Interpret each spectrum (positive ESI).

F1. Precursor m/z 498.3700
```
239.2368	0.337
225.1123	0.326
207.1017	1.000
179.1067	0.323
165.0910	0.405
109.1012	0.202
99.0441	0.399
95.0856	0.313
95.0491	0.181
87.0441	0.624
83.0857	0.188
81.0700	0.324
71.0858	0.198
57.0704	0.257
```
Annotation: By mass alone: 109.1012 C8H13+, 99.0441 C5H7O2+, 95.0856 C7H11+, 87.0441 C4H7O2+, 83.0857 C6H11+, 81.0700 C6H9+, 71.0858 C5H11+, 57.0704 C4H9+. Formula candidates: C28H53NO4P+ (score 0.30, explains 100%). Eluted at 6.1 min.

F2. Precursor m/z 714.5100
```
509.3840	0.273 [C30H53O6+]
413.2169	0.559 [C21H33O8+]
227.1279	1.000 [C12H19O4+]
189.1123	0.289 [C9H17O4+]
187.0965	0.218 [C9H15O4+]
153.0911	0.188 [C9H13O2+]
141.0908	0.262 [C8H13O2+]
125.0961	0.384
123.0804	0.699
109.1014	0.187 [C8H13+]
97.1012	0.261 [C7H13+]
95.0855	0.413 [C7H11+]
81.0700	0.369 [C6H9+]
59.0496	0.376 [C3H7O+]
```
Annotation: Ion formula probably C39H72NO10+. Eluted at 6.1 min.

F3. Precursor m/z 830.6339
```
483.3675	0.349 [C28H51O6+]
439.2688	0.245 [C24H39O7+]
399.2377	0.253 [C21H35O7+]
277.2161	0.200 [C18H29O2+]
227.1279	1.000 [C12H19O4+]
189.1121	0.541 [C9H17O4+]
125.0961	0.650
109.1012	0.332 [C8H13+]
107.0856	0.198 [C8H11+]
97.1012	0.526 [C7H13+]
95.0856	0.288 [C7H11+]
83.0857	0.242 [C6H11+]
81.0701	0.326 [C6H9+]
67.0546	0.267 [C5H7+]
```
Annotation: Ion C46H88NO11+, likely [M+NH4]+ of C46H84O11; structure open. Estimated probability 0.81. Eluted at 6.1 min.

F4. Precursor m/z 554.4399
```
209.1171	1.000 [C12H17O3+]
195.1015	0.557 [C11H15O3+]
191.1067	0.327 [C12H15O2+]
183.1016	0.437 [C10H15O3+]
167.1066	0.702 [C10H15O2+]
153.0911	0.220 [C9H13O2+]
149.0961	0.410 [C10H13O+]
101.0597	0.263 [C5H9O2+]
99.0442	0.279 [C5H7O2+]
95.0854	0.244 [C7H11+]
89.0597	0.323
81.0701	0.636 [C6H9+]
73.0287	0.314 [C3H5O2+]
57.0704	0.267 [C4H9+]
```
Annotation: Ion formula probably C32H60NO6+. Another ion of the same compound would help confirm this. Estimated probability 0.74. Eluted at 6.1 min.

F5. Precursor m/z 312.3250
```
312.3255	1.000 [precursor]
95.0855	0.006 [C7H11+]
85.1013	0.006 [C6H13+]
74.0967	0.118 [C4H12N+]
73.0287	0.006
71.0859	0.009 [C5H11+]
57.0704	0.016 [C4H9+]
```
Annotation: Tentatively N,N-diethylhexadecanamide, CCCCCCCCCCCCCCCC(=O)N(CC)CC or a related isomer (C20H41NO, [M+H]+). Class: Fatty Acyls. Estimated probability 0.52. Eluted at 6.1 min.
Candidates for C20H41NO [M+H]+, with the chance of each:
  40% N,N-diethylhexadecanamide, CCCCCCCCCCCCCCCC(=O)N(CC)CC
  60% something else

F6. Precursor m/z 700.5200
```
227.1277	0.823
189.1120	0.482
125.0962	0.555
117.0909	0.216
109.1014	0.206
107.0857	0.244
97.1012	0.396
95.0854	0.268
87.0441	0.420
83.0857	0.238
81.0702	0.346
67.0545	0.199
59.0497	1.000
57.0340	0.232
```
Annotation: By mass alone: 109.1014 C8H13+, 107.0857 C8H11+, 97.1012 C7H13+, 95.0854 C7H11+, 87.0441 C4H7O2+, 83.0857 C6H11+, 81.0702 C6H9+, 67.0545 C5H7+, 59.0497 C3H7O+, 57.0340 C3H5O+. Eluted at 6.1 min.

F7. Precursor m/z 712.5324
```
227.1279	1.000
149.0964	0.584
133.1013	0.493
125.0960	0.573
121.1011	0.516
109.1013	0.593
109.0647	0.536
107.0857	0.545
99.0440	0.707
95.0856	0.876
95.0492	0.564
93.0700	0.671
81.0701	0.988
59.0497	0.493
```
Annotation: By mass alone: 149.0964 C10H13O+, 109.1013 C8H13+, 107.0857 C8H11+, 95.0856 C7H11+, 93.0700 C7H9+, 81.0701 C6H9+, 59.0497 C3H7O+. Formula candidates: C40H74NO9+ (score 0.37, explains 100%). Eluted at 6.1 min.

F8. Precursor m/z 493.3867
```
493.3887	0.300 [precursor]
209.1173	1.000 [C12H17O3+]
191.1067	0.232 [C12H15O2+]
163.1117	0.180 [C11H15O+]
149.0962	0.350 [C10H13O+]
145.1012	0.085 [C11H13+]
131.0855	0.104 [C10H11+]
125.0597	0.233 [C7H9O2+]
121.1011	0.146
109.1013	0.229 [C8H13+]
107.0856	0.119 [C8H11+]
101.0598	0.108 [C5H9O2+]
95.0856	0.143 [C7H11+]
81.0701	0.297 [C6H9+]
```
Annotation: Ion formula probably C30H53O5+. Another ion of the same compound would help confirm this. Estimated probability 0.60. Eluted at 6.1 min.

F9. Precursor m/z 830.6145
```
483.3684	0.372
369.2275	0.215 [C20H33O6+]
227.1279	1.000 [C12H19O4+]
189.1121	0.979 [C9H17O4+]
153.0913	0.241 [C9H13O2+]
125.0961	0.971
109.1012	0.303 [C8H13+]
107.0855	0.261 [C8H11+]
97.1012	0.691 [C7H13+]
95.0856	0.250 [C7H11+]
83.0857	0.320 [C6H11+]
81.0700	0.267 [C6H9+]
71.0858	0.211 [C5H11+]
67.0546	0.224 [C5H7+]
```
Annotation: Ion formula probably C42H88NO14+. This scan alone may not settle the call. Estimated probability 0.72. Eluted at 6.1 min.
Candidates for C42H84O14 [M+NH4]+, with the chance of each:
  45% CCCCCCCCCCCCCCCCCC(=O)OCCOCCOCCOCCOCCOCCOCCOCCOCCOCCOCCOCCO
  55% something else

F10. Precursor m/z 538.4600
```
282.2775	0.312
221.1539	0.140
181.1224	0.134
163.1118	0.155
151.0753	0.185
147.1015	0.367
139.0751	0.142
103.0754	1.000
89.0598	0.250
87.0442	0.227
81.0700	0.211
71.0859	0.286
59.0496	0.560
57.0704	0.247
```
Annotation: By mass alone: 103.0754 C5H11O2+, 89.0598 C4H9O2+, 87.0442 C4H7O2+, 81.0700 C6H9+, 71.0859 C5H11+, 59.0496 C3H7O+, 57.0704 C4H9+. Possible markers: 89.0598 (polyethylene glycol unit). Eluted at 6.1 min.

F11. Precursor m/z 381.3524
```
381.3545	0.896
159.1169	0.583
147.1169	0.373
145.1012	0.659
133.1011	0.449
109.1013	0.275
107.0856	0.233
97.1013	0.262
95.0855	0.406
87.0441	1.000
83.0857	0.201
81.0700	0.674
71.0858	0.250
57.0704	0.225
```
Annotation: By mass alone: 159.1169 C12H15+, 147.1169 C11H15+, 145.1012 C11H13+, 109.1013 C8H13+, 107.0856 C8H11+, 97.1013 C7H13+, 95.0855 C7H11+, 87.0441 C4H7O2+, 83.0857 C6H11+, 81.0700 C6H9+, 71.0858 C5H11+, 57.0704 C4H9+. Eluted at 6.1 min.

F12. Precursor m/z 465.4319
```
447.4203	0.613 [C30H55O2+ (loss of H2O)]
133.1011	0.384
123.1169	0.287 [C9H15+]
121.1012	0.325
109.1013	0.577 [C8H13+]
99.0441	0.326 [C5H7O2+]
97.1011	0.360 [C7H13+]
95.0856	0.947 [C7H11+]
83.0857	0.384 [C6H11+]
81.0701	1.000 [C6H9+]
71.0859	0.461 [C5H11+]
69.0702	0.369 [C5H9+]
67.0546	0.377 [C5H7+]
57.0704	0.508 [C4H9+]
```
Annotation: Ion formula probably C30H57O3+. This scan alone may not settle the call. Estimated probability 0.80. Eluted at 6.1 min.

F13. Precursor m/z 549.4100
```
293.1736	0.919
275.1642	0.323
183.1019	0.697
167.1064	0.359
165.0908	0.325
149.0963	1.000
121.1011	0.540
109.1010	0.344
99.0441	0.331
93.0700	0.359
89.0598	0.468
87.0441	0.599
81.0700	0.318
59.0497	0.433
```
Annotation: By mass alone: 149.0963 C10H13O+, 109.1010 C8H13+, 99.0441 C5H7O2+, 93.0700 C7H9+, 89.0598 C4H9O2+, 87.0441 C4H7O2+, 81.0700 C6H9+, 59.0497 C3H7O+. Possible markers: 89.0598 (polyethylene glycol unit). Formula candidates: C28H57N2O8+ (score 0.39, explains 100%). Eluted at 6.1 min.

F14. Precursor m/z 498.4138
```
211.1329	0.481 [C12H19O3+]
197.1171	0.344 [C11H17O3+]
193.1224	0.436 [C12H17O2+]
179.1067	0.901 [C11H15O2+]
175.1118	0.339 [C12H15O+]
141.0545	0.294 [C7H9O3+]
137.0960	0.507 [C9H13O+]
133.1012	0.822
119.0856	0.910 [C9H11+]
109.1012	0.302 [C8H13+]
99.0441	0.750 [C5H7O2+]
95.0855	0.316 [C7H11+]
87.0442	1.000 [C4H7O2+]
81.0701	0.546 [C6H9+]
```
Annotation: Ion formula probably C29H56NO5+. Another ion of the same compound would help confirm this. Estimated probability 0.65. Eluted at 6.1 min.

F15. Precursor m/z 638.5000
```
199.1692	1.000 [C12H23O2+]
153.0911	0.360 [C9H13O2+]
149.0959	0.286 [C10H13O+]
125.0960	0.257
121.1008	0.253
109.1013	0.334 [C8H13+]
107.0855	0.324 [C8H11+]
99.0441	0.415 [C5H7O2+]
95.0856	0.528 [C7H11+]
93.0699	0.289 [C7H9+]
89.0598	0.392
81.0700	0.558 [C6H9+]
71.0859	0.316 [C5H11+]
57.0704	0.371 [C4H9+]
```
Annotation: Ion formula probably C37H68NO7+. Another ion of the same compound would help confirm this. Estimated probability 0.69. Eluted at 6.1 min.

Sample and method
Species: Homo sapiens
MS platform: Q Exactive
Preparation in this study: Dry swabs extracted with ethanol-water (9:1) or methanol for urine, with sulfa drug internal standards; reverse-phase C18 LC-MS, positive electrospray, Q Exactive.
Material: anal region
Extract: ethanol-water (9:1)
Method: C18 positive ESI, Q Exactive
Clinical group: healthy
Dataset: Amerindians UrbanizationGradient
Keywords: feces, urine, skin, urban
